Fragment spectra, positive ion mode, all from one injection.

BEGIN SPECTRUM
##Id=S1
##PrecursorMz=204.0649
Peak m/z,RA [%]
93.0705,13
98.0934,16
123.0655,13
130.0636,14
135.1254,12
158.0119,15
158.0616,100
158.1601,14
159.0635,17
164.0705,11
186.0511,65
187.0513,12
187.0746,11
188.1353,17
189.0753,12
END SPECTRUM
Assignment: Ion C11H10NO3+, likely [M+H]+ of C11H9NO3; structure open. It comes off at 114 s.

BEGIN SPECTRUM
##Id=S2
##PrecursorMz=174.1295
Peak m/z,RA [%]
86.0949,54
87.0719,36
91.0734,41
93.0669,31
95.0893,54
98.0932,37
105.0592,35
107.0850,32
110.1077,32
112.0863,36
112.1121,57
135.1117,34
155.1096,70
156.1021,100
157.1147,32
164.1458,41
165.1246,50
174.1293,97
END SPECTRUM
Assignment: Small ions: 112.1121 C7H14N+, 86.0949 C5H12N+. It comes off at 118 s.

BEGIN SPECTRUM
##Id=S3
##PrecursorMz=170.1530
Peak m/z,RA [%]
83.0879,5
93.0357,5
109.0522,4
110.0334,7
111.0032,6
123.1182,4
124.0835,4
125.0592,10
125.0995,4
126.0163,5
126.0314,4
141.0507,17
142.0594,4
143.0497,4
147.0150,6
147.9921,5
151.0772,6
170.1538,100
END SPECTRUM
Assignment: Tentative composition C10H20NO+. This ion alone may not settle the call. It comes off at 125 s.

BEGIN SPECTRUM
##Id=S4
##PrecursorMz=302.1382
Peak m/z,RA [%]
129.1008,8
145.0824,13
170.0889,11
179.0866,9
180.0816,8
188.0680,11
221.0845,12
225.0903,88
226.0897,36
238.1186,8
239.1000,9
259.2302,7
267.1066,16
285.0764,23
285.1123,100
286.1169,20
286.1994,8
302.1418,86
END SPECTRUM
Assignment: Tentative composition C17H20NO4+. Estimated probability 0.81. It comes off at 140 s.
Fragment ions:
- 302.1418 = C17H20NO4+ (precursor)
- 285.1123 = C17H17O4+ loss of NH3
- 225.0903 = C15H13O2+ loss of C2H7NO2
- 180.0816 = C13H10N+
- 179.0866 = C14H11+

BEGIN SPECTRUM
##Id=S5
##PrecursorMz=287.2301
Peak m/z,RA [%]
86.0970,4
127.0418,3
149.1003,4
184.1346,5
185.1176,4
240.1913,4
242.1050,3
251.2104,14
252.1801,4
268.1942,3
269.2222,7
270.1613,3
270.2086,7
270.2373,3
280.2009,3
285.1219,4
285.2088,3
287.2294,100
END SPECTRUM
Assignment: Formula candidates: C15H31N2O3+, score 0.60. If right, neutral C15H30N2O3, [M+H]+. Assuming C15H31N2O3+: fragments: 270.2086 C15H28NO3+, 269.2222 C15H29N2O2+, 251.2104 C15H27N2O+, 185.1176 C10H17O3+, 184.1346 C10H18NO2+, 86.0970 C5H12N+. Precursor loses H2O to 269.2222, 2 H2O to 251.2104. It comes off at 167 s.

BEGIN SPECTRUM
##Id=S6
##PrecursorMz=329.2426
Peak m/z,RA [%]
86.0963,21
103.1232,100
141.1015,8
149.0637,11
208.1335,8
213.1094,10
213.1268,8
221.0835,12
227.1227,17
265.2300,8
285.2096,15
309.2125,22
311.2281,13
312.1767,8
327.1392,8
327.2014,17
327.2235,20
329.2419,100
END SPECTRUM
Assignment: Small ions: 103.1232 C5H15N2+, 86.0963 C5H12N+. It comes off at 169 s.

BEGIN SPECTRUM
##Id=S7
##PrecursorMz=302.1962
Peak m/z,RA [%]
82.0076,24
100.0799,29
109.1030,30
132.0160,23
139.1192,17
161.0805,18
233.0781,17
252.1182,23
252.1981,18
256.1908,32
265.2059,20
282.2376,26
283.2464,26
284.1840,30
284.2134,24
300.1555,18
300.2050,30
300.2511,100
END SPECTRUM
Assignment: Tentative composition C15H28NO5+. A better scan would help confirm this. Some main peaks are unassigned, so the spectrum may be mixed. It comes off at 226 s.

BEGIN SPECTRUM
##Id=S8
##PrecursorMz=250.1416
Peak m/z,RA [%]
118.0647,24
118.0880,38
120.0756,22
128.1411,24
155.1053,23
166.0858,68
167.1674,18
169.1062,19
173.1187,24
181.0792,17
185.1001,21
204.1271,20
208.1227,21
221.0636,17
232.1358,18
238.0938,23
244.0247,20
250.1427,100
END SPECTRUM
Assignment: Tentative composition C14H20NO3+. A better scan would help confirm this. It comes off at 233 s.

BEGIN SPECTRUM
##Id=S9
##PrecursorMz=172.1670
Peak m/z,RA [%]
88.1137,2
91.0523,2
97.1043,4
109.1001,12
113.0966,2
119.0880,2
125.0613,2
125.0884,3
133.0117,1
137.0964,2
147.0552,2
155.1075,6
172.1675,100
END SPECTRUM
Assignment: Unassigned. It comes off at 249 s.

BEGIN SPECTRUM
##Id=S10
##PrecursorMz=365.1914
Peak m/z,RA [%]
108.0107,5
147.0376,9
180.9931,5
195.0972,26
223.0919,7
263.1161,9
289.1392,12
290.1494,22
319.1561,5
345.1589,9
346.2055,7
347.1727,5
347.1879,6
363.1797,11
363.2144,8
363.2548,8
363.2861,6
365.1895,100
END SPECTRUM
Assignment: Tentative composition C18H30NaO6+. This ion alone may not settle the call. It comes off at 269 s.

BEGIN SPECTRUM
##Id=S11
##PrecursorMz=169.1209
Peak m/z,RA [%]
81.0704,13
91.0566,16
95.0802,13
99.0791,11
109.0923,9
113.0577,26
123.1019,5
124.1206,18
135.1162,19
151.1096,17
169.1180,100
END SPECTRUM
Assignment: Precursor loses H2O to 151.1096, C4H8 to 113.0577. Small ions: 81.0704 C6H9+. It comes off at 302 s.

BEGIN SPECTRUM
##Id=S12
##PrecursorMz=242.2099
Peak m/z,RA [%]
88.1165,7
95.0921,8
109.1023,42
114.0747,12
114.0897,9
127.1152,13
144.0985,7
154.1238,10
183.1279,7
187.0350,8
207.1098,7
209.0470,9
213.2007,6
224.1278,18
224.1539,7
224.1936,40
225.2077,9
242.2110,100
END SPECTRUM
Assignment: Tentative composition C14H28NO2+. It comes off at 347 s.

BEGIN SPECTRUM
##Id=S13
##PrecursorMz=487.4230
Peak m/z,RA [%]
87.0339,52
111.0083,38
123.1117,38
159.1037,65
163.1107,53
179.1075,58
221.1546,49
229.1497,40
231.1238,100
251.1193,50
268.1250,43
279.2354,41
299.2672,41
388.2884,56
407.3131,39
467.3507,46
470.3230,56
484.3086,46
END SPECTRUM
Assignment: Formula candidates: C31H55N2O2+, score 0.10. Small ions: 111.0083 C5H3O3+. It comes off at 475 s.

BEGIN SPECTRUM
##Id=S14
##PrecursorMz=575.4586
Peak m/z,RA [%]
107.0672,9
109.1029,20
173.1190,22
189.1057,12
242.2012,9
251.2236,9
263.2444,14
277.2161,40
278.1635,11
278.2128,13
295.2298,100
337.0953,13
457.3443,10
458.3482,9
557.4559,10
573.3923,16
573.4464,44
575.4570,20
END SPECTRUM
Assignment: Small ions: 109.1029 C8H13+. It comes off at 545 s.

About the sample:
Organism or sample type: Homo sapiens
Acquired on: maXis
Study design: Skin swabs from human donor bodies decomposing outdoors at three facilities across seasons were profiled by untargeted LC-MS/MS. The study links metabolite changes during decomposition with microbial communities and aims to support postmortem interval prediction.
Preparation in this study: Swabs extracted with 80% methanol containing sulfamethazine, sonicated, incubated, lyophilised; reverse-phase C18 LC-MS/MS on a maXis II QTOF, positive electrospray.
Clinical group: deceased
Method: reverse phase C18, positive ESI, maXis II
Material: skin swab
Extract: 80% methanol
Treatment: decomposition of donor body outdoors
Dataset: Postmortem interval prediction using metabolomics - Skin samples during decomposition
